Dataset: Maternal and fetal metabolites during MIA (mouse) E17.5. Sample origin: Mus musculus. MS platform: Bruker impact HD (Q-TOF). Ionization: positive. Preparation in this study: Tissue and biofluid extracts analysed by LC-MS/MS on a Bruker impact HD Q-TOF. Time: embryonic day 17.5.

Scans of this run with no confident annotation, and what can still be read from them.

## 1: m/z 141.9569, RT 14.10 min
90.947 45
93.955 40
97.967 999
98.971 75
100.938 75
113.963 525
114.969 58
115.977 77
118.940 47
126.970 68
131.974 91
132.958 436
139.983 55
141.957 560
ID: Likely inorganic or metal-containing ion.

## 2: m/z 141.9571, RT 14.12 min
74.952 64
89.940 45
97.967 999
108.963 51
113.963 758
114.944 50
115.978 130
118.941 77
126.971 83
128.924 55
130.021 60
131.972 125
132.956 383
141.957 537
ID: Likely inorganic or metal-containing ion.

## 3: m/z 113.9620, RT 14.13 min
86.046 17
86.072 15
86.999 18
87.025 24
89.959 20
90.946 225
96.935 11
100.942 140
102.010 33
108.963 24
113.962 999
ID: Likely inorganic or metal-containing ion.

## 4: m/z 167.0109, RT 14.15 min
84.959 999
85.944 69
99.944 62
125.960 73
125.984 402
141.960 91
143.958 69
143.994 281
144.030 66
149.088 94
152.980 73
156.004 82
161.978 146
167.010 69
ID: Reads as calcium adduct ion (CaC5H7N2O2+). This scan alone may not settle the call.

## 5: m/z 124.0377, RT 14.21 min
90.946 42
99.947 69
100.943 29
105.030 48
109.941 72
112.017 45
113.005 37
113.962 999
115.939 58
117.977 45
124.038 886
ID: Likely inorganic or metal-containing ion.

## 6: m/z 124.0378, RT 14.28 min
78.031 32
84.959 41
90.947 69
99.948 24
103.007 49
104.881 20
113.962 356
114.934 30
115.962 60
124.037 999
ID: Likely inorganic or metal-containing ion. This scan alone may not settle the call.

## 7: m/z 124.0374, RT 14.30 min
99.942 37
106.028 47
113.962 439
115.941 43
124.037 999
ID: Likely inorganic or metal-containing ion. This scan alone may not settle the call.

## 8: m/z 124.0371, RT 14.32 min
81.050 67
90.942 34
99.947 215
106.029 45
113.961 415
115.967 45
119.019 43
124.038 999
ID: Likely inorganic or metal-containing ion.

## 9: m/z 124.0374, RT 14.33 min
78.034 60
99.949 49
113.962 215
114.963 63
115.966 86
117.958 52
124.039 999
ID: Likely inorganic or metal-containing ion. This scan alone may not settle the call.

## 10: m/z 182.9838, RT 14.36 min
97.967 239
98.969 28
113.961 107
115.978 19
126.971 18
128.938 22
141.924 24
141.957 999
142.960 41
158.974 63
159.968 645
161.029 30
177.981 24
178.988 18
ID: Likely inorganic or metal-containing ion.

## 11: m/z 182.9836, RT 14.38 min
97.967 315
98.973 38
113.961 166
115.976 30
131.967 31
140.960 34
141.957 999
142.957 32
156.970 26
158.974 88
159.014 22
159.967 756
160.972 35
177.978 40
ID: Likely inorganic or metal-containing ion.

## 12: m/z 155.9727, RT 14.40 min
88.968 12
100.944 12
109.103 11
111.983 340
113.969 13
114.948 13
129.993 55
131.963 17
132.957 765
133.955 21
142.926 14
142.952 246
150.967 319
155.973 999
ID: Likely inorganic or metal-containing ion.

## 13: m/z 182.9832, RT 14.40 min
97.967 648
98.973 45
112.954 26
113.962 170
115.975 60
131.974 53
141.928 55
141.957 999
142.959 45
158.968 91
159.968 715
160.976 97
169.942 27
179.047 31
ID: Likely inorganic or metal-containing ion.

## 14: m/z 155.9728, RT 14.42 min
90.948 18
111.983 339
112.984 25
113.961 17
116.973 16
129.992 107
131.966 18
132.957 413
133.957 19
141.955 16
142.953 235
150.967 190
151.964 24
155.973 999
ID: Likely inorganic or metal-containing ion.

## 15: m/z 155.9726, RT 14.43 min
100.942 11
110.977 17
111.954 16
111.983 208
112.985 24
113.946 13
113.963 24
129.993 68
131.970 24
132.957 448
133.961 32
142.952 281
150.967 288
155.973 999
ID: Likely inorganic or metal-containing ion.

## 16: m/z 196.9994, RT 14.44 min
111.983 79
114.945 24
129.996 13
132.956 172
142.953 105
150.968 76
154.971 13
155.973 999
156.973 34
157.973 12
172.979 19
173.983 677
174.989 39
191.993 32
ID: Likely inorganic or metal-containing ion.

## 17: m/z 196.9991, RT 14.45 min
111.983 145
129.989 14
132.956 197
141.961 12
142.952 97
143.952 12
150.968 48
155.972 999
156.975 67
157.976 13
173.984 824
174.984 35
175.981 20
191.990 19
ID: Likely inorganic or metal-containing ion.

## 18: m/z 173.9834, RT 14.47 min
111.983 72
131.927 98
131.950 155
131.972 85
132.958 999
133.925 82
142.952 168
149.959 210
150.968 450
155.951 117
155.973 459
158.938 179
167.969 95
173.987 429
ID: Likely inorganic or metal-containing ion.

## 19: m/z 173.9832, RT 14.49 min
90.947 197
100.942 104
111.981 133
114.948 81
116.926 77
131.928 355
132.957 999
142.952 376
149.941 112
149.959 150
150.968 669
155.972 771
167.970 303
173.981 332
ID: Likely inorganic or metal-containing ion.

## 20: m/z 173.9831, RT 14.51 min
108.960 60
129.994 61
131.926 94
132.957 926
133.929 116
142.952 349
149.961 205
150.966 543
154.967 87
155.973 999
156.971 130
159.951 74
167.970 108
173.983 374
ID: Likely inorganic or metal-containing ion.

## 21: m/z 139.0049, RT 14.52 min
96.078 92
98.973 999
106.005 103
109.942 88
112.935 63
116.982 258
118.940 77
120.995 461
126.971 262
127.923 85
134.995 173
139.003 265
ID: Ranked ion formulas (unconfirmed): C3H7O4S+ (35% of fragment height). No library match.

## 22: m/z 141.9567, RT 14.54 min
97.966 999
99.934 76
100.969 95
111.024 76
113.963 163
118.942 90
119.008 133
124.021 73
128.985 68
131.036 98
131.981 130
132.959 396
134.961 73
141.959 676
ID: Likely inorganic or metal-containing ion. This scan alone may not settle the call.

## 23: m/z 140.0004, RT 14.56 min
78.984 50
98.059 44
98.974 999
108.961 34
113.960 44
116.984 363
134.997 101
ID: Likely inorganic or metal-containing ion.

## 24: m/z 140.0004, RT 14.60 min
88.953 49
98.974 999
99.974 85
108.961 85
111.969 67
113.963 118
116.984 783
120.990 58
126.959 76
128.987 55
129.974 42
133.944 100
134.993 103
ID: Likely inorganic or metal-containing ion.

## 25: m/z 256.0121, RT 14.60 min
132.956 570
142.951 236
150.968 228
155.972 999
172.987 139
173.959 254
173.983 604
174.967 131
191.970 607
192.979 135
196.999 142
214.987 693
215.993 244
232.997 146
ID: Likely inorganic or metal-containing ion.

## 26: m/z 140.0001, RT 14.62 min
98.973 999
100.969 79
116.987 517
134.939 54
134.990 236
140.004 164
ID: Likely inorganic or metal-containing ion.

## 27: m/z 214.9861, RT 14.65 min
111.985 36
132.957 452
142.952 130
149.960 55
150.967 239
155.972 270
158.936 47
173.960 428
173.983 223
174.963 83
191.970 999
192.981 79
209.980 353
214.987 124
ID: Likely inorganic or metal-containing ion.

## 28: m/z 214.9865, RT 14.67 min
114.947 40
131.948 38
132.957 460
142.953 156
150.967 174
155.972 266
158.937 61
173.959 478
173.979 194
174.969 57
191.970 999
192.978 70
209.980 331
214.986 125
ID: Likely inorganic or metal-containing ion.

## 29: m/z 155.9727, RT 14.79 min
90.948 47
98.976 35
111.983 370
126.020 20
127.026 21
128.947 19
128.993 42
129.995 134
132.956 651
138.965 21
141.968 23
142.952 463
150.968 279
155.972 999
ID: Likely inorganic or metal-containing ion.
